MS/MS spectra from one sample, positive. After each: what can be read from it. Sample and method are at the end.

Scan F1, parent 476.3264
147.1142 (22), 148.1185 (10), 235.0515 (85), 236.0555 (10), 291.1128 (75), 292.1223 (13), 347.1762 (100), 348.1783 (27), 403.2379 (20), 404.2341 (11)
Tentatively bis(2,4-ditert-butylphenyl) hydrogen phosphite, CC(C)(C)c1ccc(OP(O)Oc2ccc(C(C)(C)C)cc2C(C)(C)C)c(C(C)(C)C)c1 (C28H43O3P, [M+NH4]+). Likely class: Benzene and substituted derivatives. (p = 0.53). Retention time: 8.1 min.
Structure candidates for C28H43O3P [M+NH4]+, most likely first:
0.53 bis(2,4-ditert-butylphenyl) hydrogen phosphite, CC(C)(C)c1ccc(OP(O)Oc2ccc(C(C)(C)C)cc2C(C)(C)C)c(C(C)(C)C)c1
0.47 something else
Peak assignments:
291.1128 C16H20O3P+
347.1762 C20H28O3P+
403.2379 C24H36O3P+ (loss of C4H11N)
404.2341 C23H35NO3P+ (loss of C5H12)

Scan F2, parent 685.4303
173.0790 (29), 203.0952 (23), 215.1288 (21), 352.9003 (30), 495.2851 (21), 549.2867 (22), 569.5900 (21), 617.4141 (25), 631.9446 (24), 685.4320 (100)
Tentative composition C42H63NaO4P+. This ion alone may not settle the call. Retention time: 7.4 min.

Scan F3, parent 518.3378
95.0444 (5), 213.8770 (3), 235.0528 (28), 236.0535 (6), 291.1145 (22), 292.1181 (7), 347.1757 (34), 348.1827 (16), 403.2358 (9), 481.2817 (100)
Tentative composition C30H49NO4P+. Some main peaks are unassigned, so the spectrum may be mixed. Retention time: 8.1 min.

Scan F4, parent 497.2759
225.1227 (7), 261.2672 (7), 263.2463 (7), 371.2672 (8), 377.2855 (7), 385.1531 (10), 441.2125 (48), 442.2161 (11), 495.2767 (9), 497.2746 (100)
Tentative composition C28H43NaO4P+. This ion alone may not settle the call. Retention time: 7.6 min.

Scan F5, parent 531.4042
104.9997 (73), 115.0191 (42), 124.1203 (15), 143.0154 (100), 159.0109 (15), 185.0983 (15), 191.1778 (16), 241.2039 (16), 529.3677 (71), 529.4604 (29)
Tentative composition C30H59O5S+. A better scan would help confirm this. Retention time: 7.4 min.

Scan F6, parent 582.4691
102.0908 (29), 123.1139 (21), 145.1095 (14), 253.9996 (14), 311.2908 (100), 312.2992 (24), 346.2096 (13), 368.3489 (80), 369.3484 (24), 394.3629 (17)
Tentative composition C34H64NO6+. A better scan would help confirm this. (p = 0.78). Retention time: 6.8 min.
Peak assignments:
102.0908 C5H12NO+
311.2908 C20H39O2+
368.3489 C23H46NO2+
394.3629 C25H48NO2+

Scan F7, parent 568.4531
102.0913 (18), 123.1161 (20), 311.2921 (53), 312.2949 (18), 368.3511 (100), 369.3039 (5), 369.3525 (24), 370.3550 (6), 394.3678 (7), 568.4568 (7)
Tentative composition C33H62NO6+. A better scan would help confirm this. (p = 0.71). Retention time: 6.5 min.
Structure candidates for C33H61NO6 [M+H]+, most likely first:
0.14 CCCCCCCCCCCCCCCCCC(=O)OCCN1C(C)(C)CC(OC(=O)CCC(=O)O)CC1(C)C (in silico)
0.86 something else
Peak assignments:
102.0913 C5H12NO+
123.1161 C9H15+
311.2921 C20H39O2+
368.3511 C23H46NO2+
394.3678 C25H48NO2+
568.4568 precursor

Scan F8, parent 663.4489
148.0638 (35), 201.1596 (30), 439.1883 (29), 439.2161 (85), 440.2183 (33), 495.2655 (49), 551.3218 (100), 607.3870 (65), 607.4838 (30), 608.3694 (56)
Tentative composition C42H64O4P+. A better scan would help confirm this. Some main peaks are unassigned, so the spectrum may be mixed. Retention time: 7.1 min.

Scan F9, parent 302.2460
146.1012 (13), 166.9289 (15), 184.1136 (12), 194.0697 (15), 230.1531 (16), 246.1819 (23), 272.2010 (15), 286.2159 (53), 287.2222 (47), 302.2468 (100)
Tentative composition C20H32NO+. A better scan would help confirm this. Retention time: 7.6 min.

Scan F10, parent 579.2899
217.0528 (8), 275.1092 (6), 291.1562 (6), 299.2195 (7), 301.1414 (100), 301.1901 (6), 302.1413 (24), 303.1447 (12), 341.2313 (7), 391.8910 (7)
Tentative composition C32H44NaO8+. A better scan would help confirm this. (p = 0.83). Retention time: 6.2 min.
Peak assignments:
303.1447 C14H23O7+

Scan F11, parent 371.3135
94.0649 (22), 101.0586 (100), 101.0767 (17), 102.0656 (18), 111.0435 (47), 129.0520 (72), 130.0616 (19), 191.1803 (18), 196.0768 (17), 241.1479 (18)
Tentative composition C22H43O4+. Some main peaks are unassigned, so the spectrum may be mixed. Retention time: 8.0 min.

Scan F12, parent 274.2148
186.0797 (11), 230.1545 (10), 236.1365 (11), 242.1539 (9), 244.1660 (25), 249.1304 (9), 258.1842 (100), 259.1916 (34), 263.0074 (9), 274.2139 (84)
Ion C18H28NO+, likely [M+H]+ of C18H27NO; structure open. A better scan would help confirm this. (p = 0.79). Retention time: 7.1 min.
Structure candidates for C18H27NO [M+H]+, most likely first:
0.22 5,7-ditert-butyl-2-propan-2-yl-1,3-benzoxazole, CC(C)c1nc2cc(C(C)(C)C)cc(C(C)(C)C)c2o1
0.10 CC(C)(C)c1cc(C2=NCCC2)cc(C(C)(C)C)c1O (in silico)
0.03 4,7-ditert-butyl-5-propan-2-ylfuro[2,3-c]pyridine, CC(C)c1nc(C(C)(C)C)c2occc2c1C(C)(C)C
0.65 something else
Peak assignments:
230.1545 C15H20NO+ (loss of C3H8)
244.1660 C16H22NO+ (loss of C2H6)
258.1842 C17H24NO+ (loss of CH4)
274.2139 precursor

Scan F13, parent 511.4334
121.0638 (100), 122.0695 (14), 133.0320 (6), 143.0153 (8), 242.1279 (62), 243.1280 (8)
[M]+ of C32H55N4O; a weak lead is Thonzonium, CCCCCCCCCCCCCCCC[N+](C)(C)CCN(Cc1ccc(OC)cc1)c1ncccn1 or something close to it. A better scan would help confirm this. (p = 0.54). Retention time: 6.6 min.
Structure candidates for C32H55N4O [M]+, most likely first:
0.54 Thonzonium, CCCCCCCCCCCCCCCC[N+](C)(C)CCN(Cc1ccc(OC)cc1)c1ncccn1
0.46 something else
Peak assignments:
121.0638 C8H9O+
242.1279 C14H16N3O+

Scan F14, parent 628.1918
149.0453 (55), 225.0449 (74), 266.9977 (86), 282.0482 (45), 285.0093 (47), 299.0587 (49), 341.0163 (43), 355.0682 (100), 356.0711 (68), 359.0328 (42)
Tentative composition C27H34NO16+. Likely class: Flavonoids. (p = 0.89). Retention time: 7.7 min.
Peak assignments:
149.0453 C5H9O5+
266.9977 C7H7O11+
285.0093 C7H9O12+
299.0587 C9H15O11+

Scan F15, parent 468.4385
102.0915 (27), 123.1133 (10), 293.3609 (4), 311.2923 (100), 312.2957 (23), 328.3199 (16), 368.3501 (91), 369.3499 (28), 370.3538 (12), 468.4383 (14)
[M+H]+ of C29H57NO3; probably CCCCCCCCCCCCCCCCCC(=O)OCCN1C(C)(C)CC(O)CC1(C)C or a near isomer. Likely class: Fatty Acyls. (p = 0.73). Retention time: 6.4 min.
Structure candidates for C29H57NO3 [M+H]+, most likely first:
0.73 CCCCCCCCCCCCCCCCCC(=O)OCCN1C(C)(C)CC(O)CC1(C)C
0.27 something else
Peak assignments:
102.0915 C5H12NO+
311.2923 C20H39O2+
328.3199 C20H42NO2+
368.3501 C23H46NO2+
369.3499 C27H45+ (loss of C2H13NO3)
468.4383 precursor

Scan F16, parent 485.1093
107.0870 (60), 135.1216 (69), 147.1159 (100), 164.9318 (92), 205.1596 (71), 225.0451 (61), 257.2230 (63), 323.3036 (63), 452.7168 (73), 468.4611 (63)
Tentative composition C23H21F3N2NaO3S+. This ion alone may not settle the call. Some main peaks are unassigned, so the spectrum may be mixed. Retention time: 6.7 min.

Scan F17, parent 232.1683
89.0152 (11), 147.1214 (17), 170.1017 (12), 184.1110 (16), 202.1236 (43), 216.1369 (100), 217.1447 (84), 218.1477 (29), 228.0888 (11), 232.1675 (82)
Tentative composition C15H22NO+. (p = 0.57). Retention time: 6.4 min.
Peak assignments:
184.1110 C13H14N+ (loss of C2H8O)
202.1236 C13H16NO+ (loss of C2H6)
216.1369 C14H18NO+ (loss of CH4)
232.1675 precursor

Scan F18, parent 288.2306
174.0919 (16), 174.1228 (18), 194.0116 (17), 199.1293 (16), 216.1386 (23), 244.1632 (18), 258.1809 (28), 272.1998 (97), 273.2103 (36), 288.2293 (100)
Tentative composition C19H30NO+. A better scan would help confirm this. Some main peaks are unassigned, so the spectrum may be mixed. Retention time: 7.3 min.

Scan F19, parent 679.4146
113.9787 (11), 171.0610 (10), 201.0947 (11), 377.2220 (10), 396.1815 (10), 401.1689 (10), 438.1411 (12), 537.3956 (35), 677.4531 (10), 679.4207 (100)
Tentative composition C39H60NaO8+. This ion alone may not settle the call. Retention time: 7.0 min.

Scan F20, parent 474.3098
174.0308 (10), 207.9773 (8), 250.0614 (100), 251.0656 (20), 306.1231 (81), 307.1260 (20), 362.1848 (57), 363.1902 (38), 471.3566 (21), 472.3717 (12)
Tentative composition C28H45NO3P+. A better scan would help confirm this. (p = 0.71). Retention time: 7.4 min.
Structure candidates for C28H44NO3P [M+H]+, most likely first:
0.10 CC(C)(C)c1ccc(OP(N)(=O)Oc2ccc(C(C)(C)C)cc2C(C)(C)C)c(C(C)(C)C)c1 (in silico)
0.90 something else
Peak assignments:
174.0308 C6H9NO3P+
306.1231 C16H21NO3P+
362.1848 C20H29NO3P+

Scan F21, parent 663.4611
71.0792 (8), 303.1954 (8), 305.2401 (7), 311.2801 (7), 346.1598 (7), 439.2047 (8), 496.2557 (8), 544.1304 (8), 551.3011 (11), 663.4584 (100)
Tentative composition C42H64O4P+. A better scan would help confirm this. Retention time: 6.5 min.

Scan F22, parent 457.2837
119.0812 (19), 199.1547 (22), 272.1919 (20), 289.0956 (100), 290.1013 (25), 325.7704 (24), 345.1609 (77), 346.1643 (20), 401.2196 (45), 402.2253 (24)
Tentative composition C28H42O3P+. This ion alone may not settle the call. Some main peaks are unassigned, so the spectrum may be mixed. Retention time: 7.6 min.

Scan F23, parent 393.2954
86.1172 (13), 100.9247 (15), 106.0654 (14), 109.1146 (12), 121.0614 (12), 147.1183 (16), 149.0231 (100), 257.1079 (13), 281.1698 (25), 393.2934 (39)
Tentative composition C22H42NaO4+. A better scan would help confirm this. Retention time: 8.0 min.

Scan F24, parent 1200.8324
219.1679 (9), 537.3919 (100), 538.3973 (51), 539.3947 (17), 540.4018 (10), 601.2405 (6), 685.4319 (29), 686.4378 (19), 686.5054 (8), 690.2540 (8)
Tentative composition C62H110N11O12+. Some main peaks are unassigned, so the spectrum may be mixed. Retention time: 7.1 min.

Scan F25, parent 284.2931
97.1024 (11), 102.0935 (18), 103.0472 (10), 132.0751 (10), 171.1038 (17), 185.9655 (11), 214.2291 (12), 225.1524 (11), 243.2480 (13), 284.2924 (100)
Tentative composition C18H38NO+. A better scan would help confirm this. Retention time: 7.5 min.

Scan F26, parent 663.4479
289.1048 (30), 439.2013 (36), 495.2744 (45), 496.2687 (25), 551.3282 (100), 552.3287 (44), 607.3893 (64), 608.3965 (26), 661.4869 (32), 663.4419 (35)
[M+H]+ of C42H63O4P; a weak lead is Tris(2,4-di-tert-butylphenyl)phosphate, CC(C)(C)c1ccc(OP(=O)(Oc2ccc(C(C)(C)C)cc2C(C)(C)C)Oc2ccc(C(C)(C)C)cc2C(C)(C)C)c(C(C)(C)C)c1 or something close to it. Likely class: Organic phosphoric acids and derivatives. (p = 0.58). Retention time: 7.7 min.
Structure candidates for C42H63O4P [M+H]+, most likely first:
0.43 Tris(2,4-di-tert-butylphenyl)phosphate, CC(C)(C)c1ccc(OP(=O)(Oc2ccc(C(C)(C)C)cc2C(C)(C)C)Oc2ccc(C(C)(C)C)cc2C(C)(C)C)c(C(C)(C)C)c1
0.07 tris(2,6-ditert-butylphenyl) phosphate, CC(C)(C)c1cccc(C(C)(C)C)c1OP(=O)(Oc1c(C(C)(C)C)cccc1C(C)(C)C)Oc1c(C(C)(C)C)cccc1C(C)(C)C
0.03 tris(2,5-ditert-butylphenyl) phosphate, CC(C)(C)c1ccc(C(C)(C)C)c(OP(=O)(Oc2cc(C(C)(C)C)ccc2C(C)(C)C)Oc2cc(C(C)(C)C)ccc2C(C)(C)C)c1
0.47 something else
Peak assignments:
439.2013 C26H32O4P+
551.3282 C34H48O4P+
607.3893 C38H56O4P+ (loss of C4H8)

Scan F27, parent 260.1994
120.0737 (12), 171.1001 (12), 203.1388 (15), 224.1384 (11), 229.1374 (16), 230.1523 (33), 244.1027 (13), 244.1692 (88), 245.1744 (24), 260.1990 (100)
Tentative composition C17H26NO+. A better scan would help confirm this. Retention time: 6.8 min.

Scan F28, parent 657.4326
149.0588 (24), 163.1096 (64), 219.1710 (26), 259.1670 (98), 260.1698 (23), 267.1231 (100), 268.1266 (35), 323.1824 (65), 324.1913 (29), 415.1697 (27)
[M+H]+ of C39H60O8, probably CC(C)(C)c1cc(CCC(=O)OCC(CO)(CO)COC(=O)CCc2cc(C(C)(C)C)c(O)c(C(C)(C)C)c2)cc(C(C)(C)C)c1O. (p = 0.71). Retention time: 7.0 min.
Structure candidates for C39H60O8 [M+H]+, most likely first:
0.71 CC(C)(C)c1cc(CCC(=O)OCC(CO)(CO)COC(=O)CCc2cc(C(C)(C)C)c(O)c(C(C)(C)C)c2)cc(C(C)(C)C)c1O
0.29 something else
Peak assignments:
149.0588 C9H9O2+
163.1096 C11H15O+
259.1670 C17H23O2+
267.1231 C14H19O5+
323.1824 C18H27O5+
415.1697 C23H27O7+

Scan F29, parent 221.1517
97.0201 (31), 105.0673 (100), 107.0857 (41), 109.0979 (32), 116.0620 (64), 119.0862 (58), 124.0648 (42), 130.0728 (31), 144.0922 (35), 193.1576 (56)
Tentative composition C14H21O2+. A better scan would help confirm this. Some main peaks are unassigned, so the spectrum may be mixed. Retention time: 6.4 min.

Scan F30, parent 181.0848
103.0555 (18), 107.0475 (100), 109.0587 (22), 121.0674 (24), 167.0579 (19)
Ion C10H13O3+, likely [M+H]+ of C10H12O3; structure open. (p = 0.76). Retention time: 6.3 min.
Structure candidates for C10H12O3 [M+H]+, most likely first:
0.14 Methyl 3-(4-hydroxyphenyl)propionate, COC(=O)CCc1ccc(O)cc1
0.86 something else
Peak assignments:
103.0555 C8H7+ (loss of C2H6O3)
107.0475 C7H7O+ (loss of C3H6O2)

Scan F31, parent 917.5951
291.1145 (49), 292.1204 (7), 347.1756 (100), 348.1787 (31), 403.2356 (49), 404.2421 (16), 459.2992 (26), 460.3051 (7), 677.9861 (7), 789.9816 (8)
Tentative composition C56H87O6P2+. (p = 0.60). Retention time: 8.1 min.
Structure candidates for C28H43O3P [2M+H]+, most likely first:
0.30 bis(2,4-ditert-butylphenyl) hydrogen phosphite, CC(C)(C)c1ccc(OP(O)Oc2ccc(C(C)(C)C)cc2C(C)(C)C)c(C(C)(C)C)c1
0.70 something else

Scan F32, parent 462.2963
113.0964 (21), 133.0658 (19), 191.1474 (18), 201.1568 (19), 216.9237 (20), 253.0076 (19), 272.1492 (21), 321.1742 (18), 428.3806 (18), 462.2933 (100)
Tentative composition C28H41NNaO3+. This ion alone may not settle the call. Some main peaks are unassigned, so the spectrum may be mixed. Retention time: 7.3 min.

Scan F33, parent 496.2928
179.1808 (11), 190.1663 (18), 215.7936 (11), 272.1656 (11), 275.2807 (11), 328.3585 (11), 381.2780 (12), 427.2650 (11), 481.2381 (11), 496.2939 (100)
Tentative composition C28H44NNaO3P+. This ion alone may not settle the call. Retention time: 7.4 min.

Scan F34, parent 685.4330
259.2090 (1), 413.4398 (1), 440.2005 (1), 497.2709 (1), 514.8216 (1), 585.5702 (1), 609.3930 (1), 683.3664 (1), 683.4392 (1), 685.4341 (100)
Tentative composition C42H63NaO4P+. This ion alone may not settle the call. Retention time: 8.0 min.

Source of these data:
Acquired on: maXis
Preparation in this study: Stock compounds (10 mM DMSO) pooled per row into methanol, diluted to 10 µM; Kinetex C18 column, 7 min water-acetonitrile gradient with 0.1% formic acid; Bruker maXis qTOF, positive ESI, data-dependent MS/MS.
This injection: dose: 10 µM; extract: methanol; run type: standard
Title: NIH Pharmacologically Active Library
MassIVE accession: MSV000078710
